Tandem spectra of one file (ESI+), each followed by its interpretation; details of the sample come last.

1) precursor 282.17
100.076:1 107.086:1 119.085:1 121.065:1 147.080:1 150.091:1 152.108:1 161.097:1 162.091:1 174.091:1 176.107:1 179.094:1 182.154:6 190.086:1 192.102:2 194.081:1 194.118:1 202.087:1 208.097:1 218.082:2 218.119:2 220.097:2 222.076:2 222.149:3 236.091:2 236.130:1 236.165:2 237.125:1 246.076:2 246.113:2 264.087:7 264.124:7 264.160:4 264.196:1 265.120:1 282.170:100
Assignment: Fragments with one fitting formula: 162.091 C10H12NO+, 150.091 C9H12NO+, 147.080 C10H11O+, 121.065 C8H9O+, 119.085 C9H11+, 107.086 C8H11+, 100.076 C5H10NO+. Observed at 2.8 min.

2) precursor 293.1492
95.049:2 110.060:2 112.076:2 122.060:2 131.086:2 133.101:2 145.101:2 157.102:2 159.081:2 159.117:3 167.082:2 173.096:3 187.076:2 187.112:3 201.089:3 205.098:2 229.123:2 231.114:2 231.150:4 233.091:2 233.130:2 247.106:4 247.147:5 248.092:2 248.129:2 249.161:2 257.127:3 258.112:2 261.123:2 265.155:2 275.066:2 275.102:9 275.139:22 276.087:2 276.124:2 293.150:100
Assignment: Fragments with one fitting formula: 167.082 C8H11N2O2+, 159.117 C12H15+, 133.101 C10H13+, 131.086 C10H11+, 122.060 C7H8NO+, 112.076 C6H10NO+, 110.060 C6H8NO+, 95.049 C6H7O+. Observed at 2.7 min.

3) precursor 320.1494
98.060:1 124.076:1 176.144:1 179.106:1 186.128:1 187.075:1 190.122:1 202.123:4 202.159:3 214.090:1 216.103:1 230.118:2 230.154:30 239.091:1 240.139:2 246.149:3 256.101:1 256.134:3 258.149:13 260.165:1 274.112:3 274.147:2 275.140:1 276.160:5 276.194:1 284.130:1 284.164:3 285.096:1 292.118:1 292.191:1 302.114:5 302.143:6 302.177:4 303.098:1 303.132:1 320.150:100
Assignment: No confident match or formula. Observed at 2.7 min.

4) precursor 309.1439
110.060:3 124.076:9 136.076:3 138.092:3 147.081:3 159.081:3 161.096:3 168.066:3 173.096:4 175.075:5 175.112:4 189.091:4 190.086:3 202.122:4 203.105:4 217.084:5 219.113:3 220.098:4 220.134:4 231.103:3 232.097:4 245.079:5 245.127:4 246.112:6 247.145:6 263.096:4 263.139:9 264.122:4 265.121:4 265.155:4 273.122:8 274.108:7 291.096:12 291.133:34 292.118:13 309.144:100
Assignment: Fragments with one fitting formula: 168.066 C8H10NO3+, 138.092 C8H12NO+, 136.076 C8H10NO+, 124.076 C7H10NO+, 110.060 C6H8NO+. Observed at 2.7 min.

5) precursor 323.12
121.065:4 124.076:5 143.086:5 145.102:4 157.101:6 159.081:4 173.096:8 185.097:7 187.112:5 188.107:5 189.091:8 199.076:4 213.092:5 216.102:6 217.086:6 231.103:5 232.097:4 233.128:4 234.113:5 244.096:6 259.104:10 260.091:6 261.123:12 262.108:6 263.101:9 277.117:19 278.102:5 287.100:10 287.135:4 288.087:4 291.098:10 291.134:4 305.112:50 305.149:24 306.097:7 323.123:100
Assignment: Fragments with one fitting formula: 143.086 C11H11+, 124.076 C7H10NO+, 121.065 C8H9O+. Observed at 2.7 min.

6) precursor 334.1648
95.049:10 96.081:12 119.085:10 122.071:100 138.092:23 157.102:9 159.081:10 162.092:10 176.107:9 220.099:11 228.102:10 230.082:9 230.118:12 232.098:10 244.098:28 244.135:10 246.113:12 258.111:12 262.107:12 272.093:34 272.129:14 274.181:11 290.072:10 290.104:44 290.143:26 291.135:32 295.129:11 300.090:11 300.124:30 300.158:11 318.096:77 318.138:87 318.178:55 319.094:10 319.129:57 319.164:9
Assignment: Fragments with one fitting formula: 138.092 C8H12NO+, 122.071 C6H8N3+, 119.085 C9H11+, 96.081 C6H10N+, 95.049 C6H7O+. Observed at 2.7 min.

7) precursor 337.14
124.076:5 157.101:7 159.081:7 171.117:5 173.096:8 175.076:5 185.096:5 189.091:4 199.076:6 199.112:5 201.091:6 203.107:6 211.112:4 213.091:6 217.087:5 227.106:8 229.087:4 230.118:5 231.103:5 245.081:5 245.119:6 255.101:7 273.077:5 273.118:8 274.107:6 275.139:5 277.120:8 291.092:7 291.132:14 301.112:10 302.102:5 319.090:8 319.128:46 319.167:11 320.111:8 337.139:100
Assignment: Fragments with one fitting formula: 171.117 C13H15+, 124.076 C7H10NO+. Observed at 2.7 min.

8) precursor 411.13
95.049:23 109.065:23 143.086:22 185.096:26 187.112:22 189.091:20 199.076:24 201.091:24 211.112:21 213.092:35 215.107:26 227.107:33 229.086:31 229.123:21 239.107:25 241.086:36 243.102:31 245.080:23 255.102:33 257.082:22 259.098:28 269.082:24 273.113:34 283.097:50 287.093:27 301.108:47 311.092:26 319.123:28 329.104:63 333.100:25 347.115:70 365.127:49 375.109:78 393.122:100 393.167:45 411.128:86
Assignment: Fragments with one fitting formula: 143.086 C11H11+, 109.065 C7H9O+, 95.049 C6H7O+. Observed at 2.7 min.

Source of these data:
Source given for the study: environmental samples
MS platform: Q Exactive
Preparation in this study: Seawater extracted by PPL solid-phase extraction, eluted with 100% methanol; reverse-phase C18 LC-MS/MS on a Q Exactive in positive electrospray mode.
Run details: material: seawater dissolved organic matter; method: C18 reverse phase, positive ESI, Q Exactive; extract: PPL solid-phase extraction, methanol elution
Project: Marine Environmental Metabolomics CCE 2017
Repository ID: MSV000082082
